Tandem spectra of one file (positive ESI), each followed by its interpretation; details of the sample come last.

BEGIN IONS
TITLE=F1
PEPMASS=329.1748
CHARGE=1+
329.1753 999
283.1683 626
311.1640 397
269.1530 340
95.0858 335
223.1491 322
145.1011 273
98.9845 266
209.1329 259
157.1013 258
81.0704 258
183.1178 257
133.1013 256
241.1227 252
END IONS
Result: Composition C20H25O4+; not identified further. Retention time: 8.2 min.

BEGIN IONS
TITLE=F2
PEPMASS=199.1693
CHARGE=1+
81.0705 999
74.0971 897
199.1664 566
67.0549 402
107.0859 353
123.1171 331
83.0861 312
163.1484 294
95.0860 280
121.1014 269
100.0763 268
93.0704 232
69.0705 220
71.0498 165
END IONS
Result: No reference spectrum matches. No confident formula. Precursor loses 2 H2O to 163.1484. By mass alone: 123.1171 C9H15+, 95.0860 C7H11+, 83.0861 C6H11+, 81.0705 C6H9+, 67.0549 C5H7+. Retention time: 8.0 min.

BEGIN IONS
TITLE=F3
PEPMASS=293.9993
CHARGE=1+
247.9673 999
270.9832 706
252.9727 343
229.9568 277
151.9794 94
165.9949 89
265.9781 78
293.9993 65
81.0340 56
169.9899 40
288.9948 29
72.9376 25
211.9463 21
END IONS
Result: Likely inorganic or metal-containing ion. Retention time: 7.7 min.

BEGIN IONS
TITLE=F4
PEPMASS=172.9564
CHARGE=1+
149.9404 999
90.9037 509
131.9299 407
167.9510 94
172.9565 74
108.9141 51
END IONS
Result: Likely inorganic or metal-containing ion. Retention time: 8.1 min.

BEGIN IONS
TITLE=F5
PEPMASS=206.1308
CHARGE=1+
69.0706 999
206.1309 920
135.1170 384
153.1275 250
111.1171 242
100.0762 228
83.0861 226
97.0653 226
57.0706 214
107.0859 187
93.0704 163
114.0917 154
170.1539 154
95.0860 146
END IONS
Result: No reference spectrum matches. No confident formula. Precursor loses HCl to 170.1539. By mass alone: 153.1275 C10H17O+, 135.1170 C10H15+, 111.1171 C8H15+, 100.0762 C5H10NO+, 69.0706 C5H9+. Retention time: 7.9 min.

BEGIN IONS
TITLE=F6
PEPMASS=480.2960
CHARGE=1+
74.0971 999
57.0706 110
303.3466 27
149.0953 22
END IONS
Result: Ion formula probably C26H42NO7+. A better scan would help confirm this. Retention time: 8.0 min.

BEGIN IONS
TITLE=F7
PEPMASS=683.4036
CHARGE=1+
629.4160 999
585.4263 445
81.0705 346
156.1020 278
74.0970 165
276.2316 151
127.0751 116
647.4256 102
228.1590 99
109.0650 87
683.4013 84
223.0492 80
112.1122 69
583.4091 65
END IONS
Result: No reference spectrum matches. No confident formula. By mass alone: 156.1020 C8H14NO2+, 112.1122 C7H14N+, 109.0650 C7H9O+, 81.0705 C6H9+, 74.0970 C4H12N+. Retention time: 7.8 min.

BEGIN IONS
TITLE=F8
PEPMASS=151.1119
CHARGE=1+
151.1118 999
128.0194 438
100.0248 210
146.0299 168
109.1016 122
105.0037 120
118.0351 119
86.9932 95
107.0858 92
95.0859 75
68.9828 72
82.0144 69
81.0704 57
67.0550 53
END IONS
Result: Fragment formulas: 109.1016 C8H13+, 107.0858 C8H11+. Composition C10H15O+; not identified further. Retention time: 7.8 min.

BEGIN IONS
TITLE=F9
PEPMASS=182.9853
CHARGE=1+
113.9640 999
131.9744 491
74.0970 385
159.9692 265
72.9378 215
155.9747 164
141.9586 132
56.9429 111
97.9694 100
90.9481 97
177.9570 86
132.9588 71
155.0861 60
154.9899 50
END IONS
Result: Likely inorganic or metal-containing ion. Retention time: 8.0 min.

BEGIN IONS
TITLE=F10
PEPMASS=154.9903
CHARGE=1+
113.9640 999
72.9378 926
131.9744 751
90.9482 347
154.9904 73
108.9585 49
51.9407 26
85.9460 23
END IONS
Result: Likely inorganic or metal-containing ion. Retention time: 7.8 min.

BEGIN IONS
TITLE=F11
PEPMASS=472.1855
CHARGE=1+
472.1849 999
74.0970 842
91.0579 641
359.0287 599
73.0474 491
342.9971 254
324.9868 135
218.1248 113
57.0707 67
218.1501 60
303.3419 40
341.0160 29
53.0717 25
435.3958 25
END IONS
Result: Likely metal adduct ion. Retention time: 8.1 min.

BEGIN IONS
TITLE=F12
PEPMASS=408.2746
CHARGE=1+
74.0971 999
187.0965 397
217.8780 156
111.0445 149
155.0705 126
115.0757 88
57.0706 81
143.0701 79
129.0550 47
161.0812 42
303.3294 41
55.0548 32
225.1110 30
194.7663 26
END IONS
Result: Ion formula probably C23H38NO5+. Retention time: 7.8 min.

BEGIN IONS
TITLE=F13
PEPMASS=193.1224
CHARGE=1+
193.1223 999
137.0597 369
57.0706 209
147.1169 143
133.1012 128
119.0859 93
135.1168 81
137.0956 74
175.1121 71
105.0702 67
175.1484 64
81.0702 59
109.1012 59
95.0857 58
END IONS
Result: Ion C12H17O2+, likely [M+H]+ of C12H16O2; structure open. Retention time: 8.1 min.

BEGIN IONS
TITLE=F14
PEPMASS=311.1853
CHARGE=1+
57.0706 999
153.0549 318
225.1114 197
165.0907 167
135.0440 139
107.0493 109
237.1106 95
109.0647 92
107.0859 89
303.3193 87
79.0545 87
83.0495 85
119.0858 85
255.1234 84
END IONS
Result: Ion C17H27O5+, likely [M+H]+ of C17H26O5; structure open. Retention time: 8.1 min.

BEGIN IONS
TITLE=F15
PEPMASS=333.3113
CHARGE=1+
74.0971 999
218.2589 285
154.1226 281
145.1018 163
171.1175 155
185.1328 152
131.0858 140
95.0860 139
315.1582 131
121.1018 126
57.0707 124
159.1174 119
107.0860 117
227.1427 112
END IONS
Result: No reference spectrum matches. Candidate ion formulas, none certain: C18H41N2O3+ (49% of fragment height). By mass alone: 131.0858 C10H11+, 121.1018 C9H13+, 107.0860 C8H11+, 95.0860 C7H11+, 74.0971 C4H12N+. Retention time: 7.9 min.

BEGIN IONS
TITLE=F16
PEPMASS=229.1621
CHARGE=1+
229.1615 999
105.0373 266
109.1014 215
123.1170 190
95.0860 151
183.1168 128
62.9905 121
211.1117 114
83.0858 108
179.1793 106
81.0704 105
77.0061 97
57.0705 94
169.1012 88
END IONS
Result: Fragment formulas: 123.1170 C9H15+, 109.1014 C8H13+, 105.0373 C4H9OS+. Ion formula probably C13H25OS+. Retention time: 8.2 min.

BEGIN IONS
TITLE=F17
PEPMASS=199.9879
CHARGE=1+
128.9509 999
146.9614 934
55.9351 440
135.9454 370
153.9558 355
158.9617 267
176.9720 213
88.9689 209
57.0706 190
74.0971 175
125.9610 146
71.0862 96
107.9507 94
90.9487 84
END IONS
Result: Likely inorganic or metal-containing ion. Retention time: 8.1 min.

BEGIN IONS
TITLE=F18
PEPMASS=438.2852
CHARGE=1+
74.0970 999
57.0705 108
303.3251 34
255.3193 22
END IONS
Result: Ion formula probably C24H40NO6+. A better scan would help confirm this. Retention time: 7.8 min.

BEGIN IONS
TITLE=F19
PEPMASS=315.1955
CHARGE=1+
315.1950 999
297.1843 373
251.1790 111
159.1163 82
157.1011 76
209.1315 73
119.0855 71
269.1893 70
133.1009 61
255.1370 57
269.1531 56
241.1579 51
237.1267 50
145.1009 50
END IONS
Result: Composition C20H27O3+; not identified further. A better scan would help confirm this. Retention time: 8.1 min.

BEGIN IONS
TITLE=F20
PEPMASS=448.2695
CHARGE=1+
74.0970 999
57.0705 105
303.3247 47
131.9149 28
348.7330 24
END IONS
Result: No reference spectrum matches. Candidate ion formulas, none certain: C25H38NO6+ (71% of fragment height). By mass alone: 74.0970 C4H12N+, 57.0705 C4H9+. Retention time: 8.2 min.

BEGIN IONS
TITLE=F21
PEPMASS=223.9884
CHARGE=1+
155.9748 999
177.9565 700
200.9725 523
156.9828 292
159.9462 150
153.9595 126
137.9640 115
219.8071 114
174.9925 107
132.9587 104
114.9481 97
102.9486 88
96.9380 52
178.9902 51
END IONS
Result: Likely inorganic or metal-containing ion. Retention time: 8.2 min.

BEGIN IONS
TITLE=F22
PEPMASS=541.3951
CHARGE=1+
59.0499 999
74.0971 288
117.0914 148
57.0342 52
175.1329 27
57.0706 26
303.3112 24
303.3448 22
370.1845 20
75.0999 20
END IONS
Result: Likely PPG (9), CC(O)COC(C)COC(C)COC(C)COC(C)COC(C)COC(C)COC(C)COC(C)CO (C27H56O10, [M+H]+). Class: Organooxygen compounds. Retention time: 7.7 min.
Candidates for C27H56O10 [M+H]+, with the chance of each: PPG (9), CC(O)COC(C)COC(C)COC(C)COC(C)COC(C)COC(C)COC(C)COC(C)CO 72%; other 28%

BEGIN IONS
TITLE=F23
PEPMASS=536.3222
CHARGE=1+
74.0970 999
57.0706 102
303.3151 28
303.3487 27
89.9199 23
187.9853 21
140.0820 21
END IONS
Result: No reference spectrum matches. Candidate ion formulas, none certain: C29H46NO8+ (42% of fragment height). By mass alone: 74.0970 C4H12N+. Retention time: 8.2 min.

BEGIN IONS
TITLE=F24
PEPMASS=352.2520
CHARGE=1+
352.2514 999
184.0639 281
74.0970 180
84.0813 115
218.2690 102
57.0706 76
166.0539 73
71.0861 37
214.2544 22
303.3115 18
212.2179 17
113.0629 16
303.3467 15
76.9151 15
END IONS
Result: Fragment formulas: 184.0639 C5H14NO4S+, 84.0813 C5H10N+, 74.0970 C4H12N+. Composition C17H38NO4S+; not identified further. Retention time: 8.1 min.
Candidates for C17H37NO4S [M+H]+, with the chance of each: dodecyl-(2-hydroxy-3-sulfopropyl)-dimethylazanium, CCCCCCCCCCCC[N+](C)(C)CC(O)CS(=O)(=O)[O-] 30%; other 70%

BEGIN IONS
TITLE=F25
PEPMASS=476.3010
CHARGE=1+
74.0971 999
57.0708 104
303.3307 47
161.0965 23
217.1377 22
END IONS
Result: Ion formula probably C27H42NO6+. A better scan would help confirm this. Retention time: 7.9 min.

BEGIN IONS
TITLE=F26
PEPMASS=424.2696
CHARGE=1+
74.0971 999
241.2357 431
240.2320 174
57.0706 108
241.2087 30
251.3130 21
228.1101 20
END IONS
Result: Ion formula probably C23H38NO6+. A better scan would help confirm this. Retention time: 7.8 min.

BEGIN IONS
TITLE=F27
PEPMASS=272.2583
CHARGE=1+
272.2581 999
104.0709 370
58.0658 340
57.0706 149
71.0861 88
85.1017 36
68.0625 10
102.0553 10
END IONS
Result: Peaks explained: 104.0709 C4H10NO2+, 58.0658 C3H8N+. Likely 2-(Dodecyldimethylammonio)acetate, CCCCCCCCCCCC[N+](C)(C)CC(=O)[O-] or a close isomer (C16H33NO2, [M+H]+). Class: Carboxylic acids and derivatives. Retention time: 8.1 min.
Candidates for C16H33NO2 [M+H]+, with the chance of each: 2-(Dodecyldimethylammonio)acetate, CCCCCCCCCCCC[N+](C)(C)CC(=O)[O-] 82%; other 18%

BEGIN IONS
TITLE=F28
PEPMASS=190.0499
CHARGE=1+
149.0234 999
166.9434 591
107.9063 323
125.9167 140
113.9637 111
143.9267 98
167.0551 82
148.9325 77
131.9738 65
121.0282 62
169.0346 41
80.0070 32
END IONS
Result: Peaks explained: 149.0234 C8H5O3+, 121.0282 C7H5O2+. Ion formula probably C10H8NO3+. Retention time: 8.2 min.

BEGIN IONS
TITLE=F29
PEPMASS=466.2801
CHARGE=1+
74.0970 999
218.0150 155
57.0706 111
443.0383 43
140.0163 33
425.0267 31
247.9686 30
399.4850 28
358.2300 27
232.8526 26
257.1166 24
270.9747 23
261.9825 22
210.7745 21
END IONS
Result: Ion formula probably C25H40NO7+. This ion alone may not settle the call. Retention time: 7.7 min.

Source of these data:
Source given for the study: environmental samples
Mass spectrometer: Q Exactive
Sample metadata: setting: shipboard incubation experiment; method: LC-MS/MS positive mode, Q Exactive; material: seawater dissolved organic matter (PPL extract)
Dataset: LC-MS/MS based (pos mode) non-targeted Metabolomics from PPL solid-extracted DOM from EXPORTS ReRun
